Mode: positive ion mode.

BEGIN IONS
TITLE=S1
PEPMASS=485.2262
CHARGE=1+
87.045 1 C4H7O2+
89.060 1
101.060 1 C5H9O2+
103.077 1 C5H11O2+
133.087 1
189.103 1 C11H13N2O+
293.137 3
294.144 1
319.081 1
319.116 10 C16H16N4NaO2+
320.119 3
337.164 3
338.172 1 C19H25NNaO3+
362.122 2
363.143 11
364.146 3
485.227 100 precursor
END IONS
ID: Ion C25H30N6NaO3+, likely [M+Na]+ of C25H30N6O3; structure open. Retention 170 s.

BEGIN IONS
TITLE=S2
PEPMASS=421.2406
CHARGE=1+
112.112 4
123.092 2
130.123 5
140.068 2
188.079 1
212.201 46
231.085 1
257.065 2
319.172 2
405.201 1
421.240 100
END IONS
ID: The ion is C18H38NaO9+. This ion alone may not settle the call. Retention 171 s.

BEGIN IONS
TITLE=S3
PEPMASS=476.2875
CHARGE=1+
87.045 2
89.060 6 C4H9O2+
95.016 9 C2H7O2S+
103.076 100 C5H11O2+
104.079 5
109.032 3
121.032 4
122.060 2
123.092 5
133.086 5
135.048 5 C5H11O2S+
145.068 2
147.047 26 C6H11O2S+
147.101 32 C7H15O3+
149.071 3
155.070 5
165.057 4
167.082 2
179.073 5 C7H15O3S+
189.094 3
191.073 12 C8H15O3S+
192.077 2
212.201 5 C13H26NO+
214.059 2
235.099 6
254.100 6
END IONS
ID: Ion formula probably C20H46NO9S+. Retention 172 s.

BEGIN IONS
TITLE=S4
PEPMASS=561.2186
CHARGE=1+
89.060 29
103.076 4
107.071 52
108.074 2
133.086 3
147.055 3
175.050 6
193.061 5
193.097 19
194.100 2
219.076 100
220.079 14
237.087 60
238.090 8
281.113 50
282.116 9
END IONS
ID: Fragments with one fitting formula: 107.071 C4H11O3+, 89.060 C4H9O2+. Often a marker: 89.060 (polyethylene glycol unit); isomers are possible. No confident formula. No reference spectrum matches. Retention 169 s.

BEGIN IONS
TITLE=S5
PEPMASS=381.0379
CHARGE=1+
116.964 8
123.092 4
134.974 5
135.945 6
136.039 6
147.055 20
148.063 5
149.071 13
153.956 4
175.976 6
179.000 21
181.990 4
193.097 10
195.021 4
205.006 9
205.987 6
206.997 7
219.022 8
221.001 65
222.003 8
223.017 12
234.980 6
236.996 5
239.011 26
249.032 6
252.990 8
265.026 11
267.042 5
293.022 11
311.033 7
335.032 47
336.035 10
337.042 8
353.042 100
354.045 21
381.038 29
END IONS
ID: Likely metal adduct ion. Retention 170 s.

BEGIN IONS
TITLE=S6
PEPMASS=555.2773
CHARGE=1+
87.046 1 C4H7O2+
140.070 1
190.797 1
193.099 2 C10H18KO+
276.075 1
276.197 1
300.091 1
326.873 1
395.955 1
419.178 1
555.278 100 precursor
END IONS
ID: Likely COCCOCCOCCOCCOCCOCCOCCOCCOCCOCCOCCO (C23H48O12, [M+K]+). This ion alone may not settle the call. Retention 169 s.

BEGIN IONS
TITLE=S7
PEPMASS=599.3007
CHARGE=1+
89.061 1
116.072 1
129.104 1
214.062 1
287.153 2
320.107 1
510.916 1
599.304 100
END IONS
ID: Fragments with one fitting formula: 116.072 C5H10NO2+, 89.061 C4H9O2+. Often a marker: 89.061 (polyethylene glycol unit); isomers are possible. No confident formula. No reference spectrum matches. Retention 172 s.

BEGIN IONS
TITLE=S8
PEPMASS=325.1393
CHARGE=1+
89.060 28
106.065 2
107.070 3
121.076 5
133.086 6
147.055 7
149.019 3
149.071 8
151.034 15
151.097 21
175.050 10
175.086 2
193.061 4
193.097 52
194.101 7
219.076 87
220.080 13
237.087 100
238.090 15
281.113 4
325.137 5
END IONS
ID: Mass differences fit C5H8O4 to 193.097. Fragments with one fitting formula: 89.060 C4H9O2+. Often a marker: 89.060 (polyethylene glycol unit); isomers are possible. Formula candidates: C15H21N2O6+, score 0.29. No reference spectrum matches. Retention 172 s.

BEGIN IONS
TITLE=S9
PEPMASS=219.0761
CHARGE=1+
92.050 1
104.050 1
120.044 1 C7H6NO+ loss of C4H5NO2
132.044 3 C8H6NO+ loss of C3H5NO2
147.055 23 C8H7N2O+ loss of C3H4O2
148.059 2
160.050 1
175.050 28 C9H7N2O2+ loss of C2H4O
176.054 3
193.061 1
219.076 100 precursor
END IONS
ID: Ion C11H11N2O3+, likely [M+H]+ of C11H10N2O3; structure open. Retention 169 s.

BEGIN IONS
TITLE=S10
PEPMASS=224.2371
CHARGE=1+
83.086 10 C6H11+
140.143 3 C9H18N+ loss of C6H12
142.159 40 C9H20N+ loss of C6H10
143.163 4
155.975 1
161.064 1
200.972 1
224.237 100 precursor
END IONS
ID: Ion C15H30N+, likely [M+H]+ of C15H29N; structure open. Retention 164 s.

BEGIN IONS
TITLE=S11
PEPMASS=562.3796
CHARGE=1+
87.045 9 C4H7O2+
89.060 96 C4H9O2+
90.063 5
103.076 100 C5H11O2+
104.079 6
107.071 27 C4H11O3+
108.074 3
117.091 5 C6H13O2+
131.070 4
133.086 75
134.089 5
147.101 46 C7H15O3+
148.105 4
175.050 3
175.097 2
177.112 23 C8H17O4+
191.129 3
193.097 13
194.101 5
219.076 38
220.080 24
221.082 3
221.138 5 C10H21O5+
237.087 24
238.090 14
281.113 12
282.117 11 C10H20NO8+
283.175 2
447.349 3
517.320 14 C23H49O12+ loss of C2H7N
518.325 5
562.379 32 precursor
END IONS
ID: Ion formula probably C25H56NO12+. Retention 166 s.

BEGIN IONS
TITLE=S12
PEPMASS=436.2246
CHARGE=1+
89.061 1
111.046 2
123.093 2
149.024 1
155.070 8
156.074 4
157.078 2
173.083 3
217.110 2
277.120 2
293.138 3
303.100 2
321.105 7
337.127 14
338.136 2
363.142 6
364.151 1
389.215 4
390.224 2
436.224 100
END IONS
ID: Fragments with one fitting formula: 123.093 C7H11N2+, 111.046 C6H7O2+, 89.061 C4H9O2+. No confident formula. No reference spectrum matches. Retention 173 s.

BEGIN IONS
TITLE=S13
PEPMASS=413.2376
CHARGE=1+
87.044 3
89.060 52 C4H9O2+
90.063 3
103.076 100 C5H11O2+
104.079 6
117.055 3
123.092 5
133.086 28
147.101 20 C7H15O3+
149.071 3
167.081 5
177.112 5 C8H17O4+
205.107 2
315.144 6 C15H23O7+ loss of C3H14O3
END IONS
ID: Ion formula probably C18H37O10+. Retention 169 s.

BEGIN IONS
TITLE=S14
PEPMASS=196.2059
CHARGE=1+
83.086 7 C6H11+
84.090 1
112.112 1 C7H14N+ loss of C6H12
114.128 22 C7H16N+ loss of C6H10
115.131 2
152.143 2 C10H18N+ loss of C3H8
153.146 1
196.206 100 precursor
END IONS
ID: Likely N,N-Dicyclohexylmethylamine, CN(C1CCCCC1)C1CCCCC1 (C13H25N, [M+H]+). Likely class: Organonitrogen compounds. Retention 166 s.
Possible structures for C13H25N [M+H]+ (probability): N,N-Dicyclohexylmethylamine, CN(C1CCCCC1)C1CCCCC1 0.88; N-hept-6-enylcyclohexanamine, C=CCCCCCNC1CCCCC1 0.05; none of these 0.07

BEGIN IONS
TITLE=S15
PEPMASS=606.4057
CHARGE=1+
87.045 11 C4H7O2+
89.060 92 C4H9O2+
90.064 4
103.076 100 C5H11O2+
104.079 5
117.093 5 C6H13O2+
131.070 4 C6H11O3+
133.086 69
134.091 4
147.102 46 C7H15O3+
148.107 4
175.099 4
177.112 24 C8H17O4+
178.118 2
191.130 2
221.139 5 C10H21O5+
283.178 2
287.152 3
447.353 2
561.348 11 C25H53O13+ loss of C2H7N
562.363 2
606.406 31 precursor
END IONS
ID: Ion C27H60NO13+, likely [M+NH4]+ of C27H56O13; structure open. Likely class: Organooxygen compounds. Retention 173 s.
Possible structures for C27H56O13 [M+NH4]+ (probability): CCOCCOCCOCCOCCOCCOCCOCCOCCOCCOCCOCCOCCOC 0.40; CCCOCCOCCOCCOCCOCCOCCOCCOCCOCCOCCOCCOCCO 0.06; none of these 0.54

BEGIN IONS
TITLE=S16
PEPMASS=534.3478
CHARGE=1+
87.045 9 C4H7O2+
89.060 88 C4H9O2+
90.063 4
103.076 100 C5H11O2+
104.079 6
117.091 4
131.070 3
133.086 63
134.089 5
147.101 40 C7H15O3+
148.105 4
177.112 21 C8H17O4+
191.127 2
221.138 3
517.322 8 C23H49O12+ loss of NH3
518.325 3
534.348 4 precursor
END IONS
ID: Likely COCCOCCOCCOCCOCCOCCOCCOCCOCCOCCOCCO (C23H48O12, [M+NH4]+). Likely class: Organooxygen compounds. Retention 164 s.
Possible structures for C23H48O12 [M+NH4]+ (probability): COCCOCCOCCOCCOCCOCCOCCOCCOCCOCCOCCO 0.77; none of these 0.23

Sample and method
Source: Homo sapiens
MS platform: Q Exactive
Study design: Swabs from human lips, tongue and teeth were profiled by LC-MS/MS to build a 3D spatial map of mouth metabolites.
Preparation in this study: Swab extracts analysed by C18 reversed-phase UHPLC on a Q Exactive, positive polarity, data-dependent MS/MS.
Method: C18 RP-UHPLC, Q Exactive, positive mode
Material: mouth swab
Project: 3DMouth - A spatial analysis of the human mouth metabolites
Keywords: Human, Swab, Mouth, Teeth
Accession: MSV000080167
